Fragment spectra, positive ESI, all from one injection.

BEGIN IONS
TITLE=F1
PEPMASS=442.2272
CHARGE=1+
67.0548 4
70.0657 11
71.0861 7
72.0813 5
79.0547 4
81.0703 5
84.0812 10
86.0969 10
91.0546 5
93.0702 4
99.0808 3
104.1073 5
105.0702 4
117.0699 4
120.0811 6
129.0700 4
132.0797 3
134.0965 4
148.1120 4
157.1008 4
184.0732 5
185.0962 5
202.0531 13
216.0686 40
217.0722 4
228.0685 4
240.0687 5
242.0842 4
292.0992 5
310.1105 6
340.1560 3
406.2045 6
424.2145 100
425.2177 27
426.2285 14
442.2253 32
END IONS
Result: Fragments with one fitting formula: 120.0811 C8H10N+, 104.1073 C5H14NO+, 86.0969 C5H12N+, 84.0812 C5H10N+, 81.0703 C6H9+, 72.0813 C4H10N+, 71.0861 C5H11+, 70.0657 C4H8N+. Candidate ion formulas, none certain: C22H36NO6S+ 0.39. Eluted at 2.5 min.

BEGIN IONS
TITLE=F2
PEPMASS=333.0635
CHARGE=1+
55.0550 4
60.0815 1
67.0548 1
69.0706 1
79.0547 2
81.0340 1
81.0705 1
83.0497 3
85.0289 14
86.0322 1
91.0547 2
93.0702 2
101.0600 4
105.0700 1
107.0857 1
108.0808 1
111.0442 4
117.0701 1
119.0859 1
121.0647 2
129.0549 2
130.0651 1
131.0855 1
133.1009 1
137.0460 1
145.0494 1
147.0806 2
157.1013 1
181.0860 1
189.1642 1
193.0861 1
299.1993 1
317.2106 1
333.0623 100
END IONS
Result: Fragments with one fitting formula: 133.1009 C10H13+, 131.0855 C10H11+, 130.0651 C9H8N+, 119.0859 C9H11+, 117.0701 C9H9+, 108.0808 C7H10N+, 107.0857 C8H11+, 105.0700 C8H9+, 101.0600 C5H9O2+, 93.0702 C7H9+, 91.0547 C7H7+, 85.0289 C4H5O2+, 83.0497 C5H7O+, 81.0705 C6H9+, 81.0340 C5H5O+, 79.0547 C6H7+, 69.0706 C5H9+, 67.0548 C5H7+, 60.0815 C3H10N+, 55.0550 C4H7+. Candidate ion formulas, none certain: C13H17O8S+ 0.18; C16H14ClN2O4+ 0.12. Eluted at 2.5 min.

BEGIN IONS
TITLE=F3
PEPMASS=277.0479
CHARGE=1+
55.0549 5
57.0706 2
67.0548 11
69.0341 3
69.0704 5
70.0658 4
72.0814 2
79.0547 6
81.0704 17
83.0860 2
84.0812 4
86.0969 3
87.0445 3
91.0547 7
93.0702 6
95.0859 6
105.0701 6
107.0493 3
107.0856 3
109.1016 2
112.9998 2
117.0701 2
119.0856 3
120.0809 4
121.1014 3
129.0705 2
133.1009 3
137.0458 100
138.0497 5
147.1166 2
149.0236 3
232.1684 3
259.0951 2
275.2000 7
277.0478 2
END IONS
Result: Tentative composition C15H10NaO4+. This ion alone may not settle the call. Some main peaks are unassigned, so the spectrum may be mixed. Eluted at 2.5 min.

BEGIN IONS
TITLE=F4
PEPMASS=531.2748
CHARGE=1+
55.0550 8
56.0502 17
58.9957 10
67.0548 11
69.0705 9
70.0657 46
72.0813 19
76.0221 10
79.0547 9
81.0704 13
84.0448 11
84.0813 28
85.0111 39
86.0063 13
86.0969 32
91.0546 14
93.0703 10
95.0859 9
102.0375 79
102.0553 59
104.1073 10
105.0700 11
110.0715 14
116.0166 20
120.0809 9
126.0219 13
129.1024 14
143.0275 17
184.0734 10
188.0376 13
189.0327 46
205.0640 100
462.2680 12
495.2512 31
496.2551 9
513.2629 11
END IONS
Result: Fragments with one fitting formula: 120.0809 C8H10N+, 110.0715 C5H8N3+, 105.0700 C8H9+, 104.1073 C5H14NO+, 102.0553 C4H8NO2+, 95.0859 C7H11+, 93.0703 C7H9+, 91.0546 C7H7+, 86.0969 C5H12N+, 84.0813 C5H10N+, 84.0448 C4H6NO+, 81.0704 C6H9+, 79.0547 C6H7+, 72.0813 C4H10N+, 70.0657 C4H8N+, 69.0705 C5H9+, 67.0548 C5H7+, 56.0502 C3H6N+, 55.0550 C4H7+. Candidate ion formulas, none certain: C25H43N2O8S+ 0.36. Eluted at 2.5 min.

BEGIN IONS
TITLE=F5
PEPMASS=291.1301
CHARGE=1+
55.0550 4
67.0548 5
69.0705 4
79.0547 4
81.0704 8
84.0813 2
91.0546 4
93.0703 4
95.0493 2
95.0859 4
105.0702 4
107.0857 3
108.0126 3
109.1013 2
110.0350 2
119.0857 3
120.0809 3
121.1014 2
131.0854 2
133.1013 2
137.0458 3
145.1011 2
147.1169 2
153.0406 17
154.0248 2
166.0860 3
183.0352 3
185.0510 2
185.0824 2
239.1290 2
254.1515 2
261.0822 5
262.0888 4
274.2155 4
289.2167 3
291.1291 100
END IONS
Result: Fragments with one fitting formula: 133.1013 C10H13+, 131.0854 C10H11+, 121.1014 C9H13+, 120.0809 C8H10N+, 119.0857 C9H11+, 110.0350 C4H4N3O+, 109.1013 C8H13+, 107.0857 C8H11+, 105.0702 C8H9+, 95.0859 C7H11+, 93.0703 C7H9+, 91.0546 C7H7+, 84.0813 C5H10N+, 81.0704 C6H9+, 79.0547 C6H7+, 69.0705 C5H9+, 67.0548 C5H7+, 55.0550 C4H7+. Eluted at 2.5 min.

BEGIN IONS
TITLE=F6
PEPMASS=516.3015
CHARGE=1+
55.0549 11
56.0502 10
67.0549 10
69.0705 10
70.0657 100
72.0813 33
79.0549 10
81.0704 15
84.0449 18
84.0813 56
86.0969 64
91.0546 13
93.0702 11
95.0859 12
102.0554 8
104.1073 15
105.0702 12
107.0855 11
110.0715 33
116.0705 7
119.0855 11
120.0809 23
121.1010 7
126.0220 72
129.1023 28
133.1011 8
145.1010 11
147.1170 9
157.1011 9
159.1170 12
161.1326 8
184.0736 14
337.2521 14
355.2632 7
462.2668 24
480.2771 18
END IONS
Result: Tentatively taurohyocholic acid, CC(CCC(=O)NCCS(=O)(=O)O)C1CCC2C3C(O)C(O)C4CC(O)CCC4(C)C3CCC12C or a related isomer (C26H45NO7S, [M+H]+). (p = 0.67). Eluted at 2.5 min.
Peaks: m/z 480.2771 C26H42NO5S+ (loss of 2 H2O); m/z 462.2668 C26H40NO4S+ (loss of 3 H2O); m/z 355.2632 C24H35O2+; m/z 337.2521 C24H33O+; m/z 184.0736 C9H12O4+•; m/z 161.1326 C12H17+; m/z 159.1170 C12H15+; m/z 157.1011 C12H13+; m/z 147.1170 C11H15+; m/z 145.1010 C11H13+; m/z 133.1011 C10H13+; m/z 126.0220 C2H8NO3S+; m/z 121.1010 C9H13+; m/z 120.0809 C8H10N+; m/z 119.0855 C9H11+; m/z 116.0705 C5H10NO2+; m/z 107.0855 C8H11+; m/z 105.0702 C8H9+; m/z 104.1073 C5H14NO+; m/z 102.0554 C4H8NO2+; m/z 95.0859 C7H11+; m/z 93.0702 C7H9+; m/z 91.0546 C7H7+; m/z 86.0969 C5H12N+; m/z 84.0813 C5H10N+; m/z 84.0449 C4H6NO+; m/z 81.0704 C6H9+; m/z 79.0549 C6H7+; m/z 72.0813 C4H10N+; m/z 70.0657 C4H8N+; m/z 69.0705 C5H9+; m/z 67.0549 C5H7+; m/z 56.0502 C3H6N+; m/z 55.0549 C4H7+
Structure candidates for C26H45NO7S [M+H]+, most likely first: CC(CCC(=O)NCCS(=O)(=O)O)C1CCC2C3(O)CCC4CC(O)CCC4(C)C3CC(O)C12C 0.08; taurohyocholic acid, CC(CCC(=O)NCCS(=O)(=O)O)C1CCC2C3C(O)C(O)C4CC(O)CCC4(C)C3CCC12C 0.03; not listed 0.89

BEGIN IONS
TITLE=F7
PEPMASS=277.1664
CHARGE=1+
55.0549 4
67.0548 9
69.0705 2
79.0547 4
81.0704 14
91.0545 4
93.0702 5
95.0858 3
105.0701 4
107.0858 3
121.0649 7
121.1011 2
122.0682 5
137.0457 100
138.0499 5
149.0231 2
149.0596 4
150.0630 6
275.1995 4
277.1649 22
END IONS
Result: Fragments with one fitting formula: 81.0704 C6H9+, 67.0548 C5H7+. Candidate ion formulas, none certain: C14H21N4O2+ 0.32. Eluted at 2.5 min.

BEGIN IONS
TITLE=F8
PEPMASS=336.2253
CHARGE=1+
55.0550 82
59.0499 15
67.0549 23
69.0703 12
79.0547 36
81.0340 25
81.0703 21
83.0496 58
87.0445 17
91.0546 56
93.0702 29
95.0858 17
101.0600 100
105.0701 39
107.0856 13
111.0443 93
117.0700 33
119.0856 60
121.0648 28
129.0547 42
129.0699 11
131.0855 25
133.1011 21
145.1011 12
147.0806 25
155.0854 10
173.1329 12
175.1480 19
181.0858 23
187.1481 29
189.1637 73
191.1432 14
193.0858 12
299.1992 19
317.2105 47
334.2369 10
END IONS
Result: Tentative composition C20H31O4+. What was isolated is the M+1 isotope of that ion. (p = 0.88). Eluted at 2.5 min.

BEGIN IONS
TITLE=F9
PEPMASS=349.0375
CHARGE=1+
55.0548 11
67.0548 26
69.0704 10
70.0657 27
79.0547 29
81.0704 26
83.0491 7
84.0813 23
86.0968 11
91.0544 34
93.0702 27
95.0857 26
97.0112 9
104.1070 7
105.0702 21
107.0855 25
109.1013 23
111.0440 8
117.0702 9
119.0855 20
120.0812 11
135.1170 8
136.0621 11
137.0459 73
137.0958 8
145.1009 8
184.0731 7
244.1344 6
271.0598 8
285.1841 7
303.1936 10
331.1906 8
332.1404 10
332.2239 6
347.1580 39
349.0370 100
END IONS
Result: [M+K]+ of C12H14N4O4S, probably Sulfadimethoxine, COc1cc(NS(=O)(=O)c2ccc(N)cc2)nc(OC)n1. A better scan would help confirm this. (p = 0.76). Eluted at 2.5 min.
Peaks: m/z 349.0370 C12H14KN4O4S+ precursor; m/z 271.0598 C11H12KN4O2+ (loss of CH2O2S); m/z 137.0958 C9H13O+; m/z 137.0459 C5H5N4O+; m/z 120.0812 C8H10N+; m/z 119.0855 C9H11+; m/z 117.0702 C9H9+; m/z 111.0440 C6H7O2+; m/z 109.1013 C8H13+; m/z 107.0855 C8H11+; m/z 105.0702 C8H9+; m/z 97.0112 C5H5S+; m/z 95.0857 C7H11+; m/z 93.0702 C7H9+; m/z 91.0544 C7H7+; m/z 84.0813 C5H10N+; m/z 83.0491 C5H7O+; m/z 81.0704 C6H9+; m/z 79.0547 C6H7+; m/z 70.0657 C4H8N+; m/z 69.0704 C5H9+; m/z 67.0548 C5H7+; m/z 55.0548 C4H7+
Structure candidates for C12H14N4O4S [M+K]+, most likely first: Sulfadimethoxine, COc1cc(NS(=O)(=O)c2ccc(N)cc2)nc(OC)n1 0.76; not listed 0.24

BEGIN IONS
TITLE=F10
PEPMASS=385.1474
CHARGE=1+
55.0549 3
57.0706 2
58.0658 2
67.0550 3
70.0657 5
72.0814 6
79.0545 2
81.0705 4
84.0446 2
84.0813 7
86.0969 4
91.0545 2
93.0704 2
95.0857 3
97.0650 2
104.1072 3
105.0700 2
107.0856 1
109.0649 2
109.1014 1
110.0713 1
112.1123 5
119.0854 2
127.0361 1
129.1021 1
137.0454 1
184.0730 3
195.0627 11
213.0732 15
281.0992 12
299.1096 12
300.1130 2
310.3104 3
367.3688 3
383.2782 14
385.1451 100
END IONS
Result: Fragments with one fitting formula: 119.0854 C9H11+, 112.1123 C7H14N+, 110.0713 C5H8N3+, 109.1014 C8H13+, 107.0856 C8H11+, 105.0700 C8H9+, 104.1072 C5H14NO+, 97.0650 C6H9O+, 95.0857 C7H11+, 93.0704 C7H9+, 91.0545 C7H7+, 86.0969 C5H12N+, 84.0813 C5H10N+, 84.0446 C4H6NO+, 81.0705 C6H9+, 79.0545 C6H7+, 72.0814 C4H10N+, 70.0657 C4H8N+, 67.0550 C5H7+, 58.0658 C3H8N+, 57.0706 C4H9+, 55.0549 C4H7+. Eluted at 2.5 min.

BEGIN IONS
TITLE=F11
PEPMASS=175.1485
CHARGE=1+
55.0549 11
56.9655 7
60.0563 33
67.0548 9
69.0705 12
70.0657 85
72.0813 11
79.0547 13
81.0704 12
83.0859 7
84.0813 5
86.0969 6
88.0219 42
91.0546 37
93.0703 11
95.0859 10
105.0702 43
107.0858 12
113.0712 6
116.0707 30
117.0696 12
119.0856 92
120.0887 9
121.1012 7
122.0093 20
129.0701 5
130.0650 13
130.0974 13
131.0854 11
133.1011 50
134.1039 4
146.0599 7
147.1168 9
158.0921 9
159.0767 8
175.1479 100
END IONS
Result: Neutral losses: C3H6 to 133.1011, C4H8 to 119.0856, C5H8 to 107.0858. Fragments with one fitting formula: 147.1168 C11H15+, 133.1011 C10H13+, 131.0854 C10H11+, 121.1012 C9H13+, 119.0856 C9H11+, 117.0696 C9H9+, 107.0858 C8H11+, 105.0702 C8H9+, 95.0859 C7H11+, 93.0703 C7H9+, 91.0546 C7H7+, 83.0859 C6H11+, 81.0704 C6H9+, 79.0547 C6H7+, 69.0705 C5H9+, 67.0548 C5H7+, 55.0549 C4H7+. Eluted at 2.5 min.

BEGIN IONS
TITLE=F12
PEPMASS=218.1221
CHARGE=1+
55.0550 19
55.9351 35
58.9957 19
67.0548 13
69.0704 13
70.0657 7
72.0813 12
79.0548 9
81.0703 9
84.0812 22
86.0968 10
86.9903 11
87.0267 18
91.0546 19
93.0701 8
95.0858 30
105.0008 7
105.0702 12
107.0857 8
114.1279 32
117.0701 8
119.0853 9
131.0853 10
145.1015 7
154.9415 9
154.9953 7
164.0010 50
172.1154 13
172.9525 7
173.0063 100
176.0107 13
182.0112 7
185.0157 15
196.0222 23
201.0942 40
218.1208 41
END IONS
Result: C10H20NO2S+; most likely C10H19NO2S as [M+H]+. No structure assigned. (p = 0.73). Eluted at 2.5 min.
Peaks: m/z 218.1208 C10H20NO2S+ precursor; m/z 201.0942 C10H17O2S+ (loss of NH3); m/z 172.1154 C9H18NS+ (loss of CH2O2); m/z 131.0853 C10H11+ (loss of H9NO2S); m/z 119.0853 C9H11+ (loss of CH9NO2S); m/z 117.0701 C9H9+; m/z 114.1279 C7H16N+; m/z 107.0857 C8H11+; m/z 105.0702 C8H9+; m/z 105.0008 C3H5O2S+; m/z 95.0858 C7H11+; m/z 93.0701 C7H9+; m/z 91.0546 C7H7+; m/z 87.0267 C4H7S+; m/z 86.9903 C3H3OS+; m/z 86.0968 C5H12N+; m/z 84.0812 C5H10N+; m/z 81.0703 C6H9+; m/z 79.0548 C6H7+; m/z 72.0813 C4H10N+; m/z 70.0657 C4H8N+; m/z 69.0704 C5H9+; m/z 67.0548 C5H7+; m/z 58.9957 C2H3S+; m/z 55.0550 C4H7+

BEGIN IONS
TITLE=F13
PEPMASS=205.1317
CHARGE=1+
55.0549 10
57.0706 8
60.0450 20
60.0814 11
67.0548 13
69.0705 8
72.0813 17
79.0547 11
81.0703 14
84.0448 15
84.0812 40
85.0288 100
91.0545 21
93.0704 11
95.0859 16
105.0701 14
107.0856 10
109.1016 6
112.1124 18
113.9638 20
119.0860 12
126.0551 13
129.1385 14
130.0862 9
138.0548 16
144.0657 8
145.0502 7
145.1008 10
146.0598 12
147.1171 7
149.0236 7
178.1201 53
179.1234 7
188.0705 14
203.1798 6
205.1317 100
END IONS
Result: Ion formula C10H18N2NaO+; adduct and structure open. A better scan would help confirm this. (p = 0.92). Eluted at 2.5 min.
Peaks: m/z 205.1317 C10H18N2NaO+ precursor; m/z 178.1201 C9H17NNaO+ (loss of HCN); m/z 129.1385 C7H17N2+ (loss of C3HNaO); m/z 119.0860 C9H11+ (loss of CH7N2NaO); m/z 112.1124 C7H14N+ (loss of C3H4NNaO); m/z 109.1016 C8H13+ (loss of C2H5N2NaO); m/z 107.0856 C8H11+ (loss of C2H7N2NaO); m/z 105.0701 C8H9+; m/z 95.0859 C7H11+; m/z 93.0704 C7H9+; m/z 91.0545 C7H7+; m/z 84.0812 C5H10N+; m/z 84.0448 C4H6NO+; m/z 81.0703 C6H9+; m/z 79.0547 C6H7+; m/z 72.0813 C4H10N+; m/z 69.0705 C5H9+; m/z 67.0548 C5H7+; m/z 60.0814 C3H10N+; m/z 60.0450 C2H6NO+; m/z 57.0706 C4H9+; m/z 55.0549 C4H7+

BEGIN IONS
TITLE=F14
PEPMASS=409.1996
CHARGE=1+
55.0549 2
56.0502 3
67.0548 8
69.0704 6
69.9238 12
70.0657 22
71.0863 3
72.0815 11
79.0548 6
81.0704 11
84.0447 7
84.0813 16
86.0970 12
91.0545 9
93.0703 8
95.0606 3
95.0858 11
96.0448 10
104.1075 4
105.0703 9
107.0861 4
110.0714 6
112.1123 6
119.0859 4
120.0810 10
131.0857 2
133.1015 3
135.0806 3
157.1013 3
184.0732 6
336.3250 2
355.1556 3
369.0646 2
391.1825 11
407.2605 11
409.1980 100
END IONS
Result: Fragments with one fitting formula: 157.1013 C12H13+, 133.1015 C10H13+, 131.0857 C10H11+, 120.0810 C8H10N+, 119.0859 C9H11+, 112.1123 C7H14N+, 110.0714 C5H8N3+, 107.0861 C8H11+, 105.0703 C8H9+, 104.1075 C5H14NO+, 96.0448 C5H6NO+, 95.0858 C7H11+, 95.0606 C5H7N2+, 93.0703 C7H9+, 91.0545 C7H7+, 86.0970 C5H12N+, 84.0813 C5H10N+, 84.0447 C4H6NO+, 81.0704 C6H9+, 79.0548 C6H7+, 72.0815 C4H10N+, 71.0863 C5H11+, 70.0657 C4H8N+, 69.0704 C5H9+, 67.0548 C5H7+, 56.0502 C3H6N+, 55.0549 C4H7+. Eluted at 2.5 min.

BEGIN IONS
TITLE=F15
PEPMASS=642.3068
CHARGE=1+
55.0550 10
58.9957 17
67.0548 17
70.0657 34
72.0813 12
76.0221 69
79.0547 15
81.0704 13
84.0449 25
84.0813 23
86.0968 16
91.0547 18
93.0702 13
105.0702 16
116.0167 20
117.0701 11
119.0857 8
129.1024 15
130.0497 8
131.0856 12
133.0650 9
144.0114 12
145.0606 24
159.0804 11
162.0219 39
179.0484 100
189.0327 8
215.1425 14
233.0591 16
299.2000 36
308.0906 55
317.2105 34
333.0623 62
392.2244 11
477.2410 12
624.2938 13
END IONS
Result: Tentatively prostaglandin A2-S-(R)-glutathione, CCCCCC(O)C=CC1C(SCC(NC(=O)CCC(N)C(=O)O)C(=O)NCC(=O)O)CC(=O)C1CC=CCCCC(=O)O or a related isomer (C30H47N3O10S, [M+H]+). (p = 0.51). Eluted at 2.5 min.
Peaks: m/z 624.2938 C30H46N3O9S+ (loss of H2O); m/z 308.0906 C10H18N3O6S+; m/z 189.0327 C6H9N2O3S+; m/z 179.0484 C5H11N2O3S+; m/z 162.0219 C5H8NO3S+; m/z 159.0804 C11H11O+; m/z 145.0606 C5H9N2O3+; m/z 144.0114 C5H6NO2S+; m/z 133.0650 C9H9O+; m/z 131.0856 C10H11+; m/z 130.0497 C5H8NO3+; m/z 129.1024 C6H13N2O+; m/z 119.0857 C9H11+; m/z 117.0701 C9H9+; m/z 116.0167 C4H6NOS+; m/z 105.0702 C8H9+; m/z 93.0702 C7H9+; m/z 91.0547 C7H7+; m/z 86.0968 C5H12N+; m/z 84.0813 C5H10N+; m/z 84.0449 C4H6NO+; m/z 81.0704 C6H9+; m/z 79.0547 C6H7+; m/z 76.0221 C2H6NS+; m/z 72.0813 C4H10N+; m/z 70.0657 C4H8N+; m/z 67.0548 C5H7+; m/z 58.9957 C2H3S+; m/z 55.0550 C4H7+
Structure candidates for C30H47N3O10S [M+H]+, most likely first: prostaglandin J2-S-(S)-glutathione, CCCCCC(O)C=CC1C(=O)CC(SCC(NC(=O)CCC(N)C(=O)O)C(=O)NCC(=O)O)C1CC=CCCCC(=O)O 0.18; prostaglandin A2-S-(R)-glutathione, CCCCCC(O)C=CC1C(SCC(NC(=O)CCC(N)C(=O)O)C(=O)NCC(=O)O)CC(=O)C1CC=CCCCC(=O)O 0.15; not listed 0.67

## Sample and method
Sample origin: Mus musculus
MS platform: Q Exactive Plus
Preparation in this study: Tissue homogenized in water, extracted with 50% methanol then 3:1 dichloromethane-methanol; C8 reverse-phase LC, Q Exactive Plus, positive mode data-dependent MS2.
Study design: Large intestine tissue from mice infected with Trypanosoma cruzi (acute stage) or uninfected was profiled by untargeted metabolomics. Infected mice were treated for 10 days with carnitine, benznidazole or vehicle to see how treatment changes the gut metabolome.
Intestine segment position: B
Time: 10 days of treatment
Health: uninfected
Material: large intestine tissue
Treatment: none (uninfected)
Data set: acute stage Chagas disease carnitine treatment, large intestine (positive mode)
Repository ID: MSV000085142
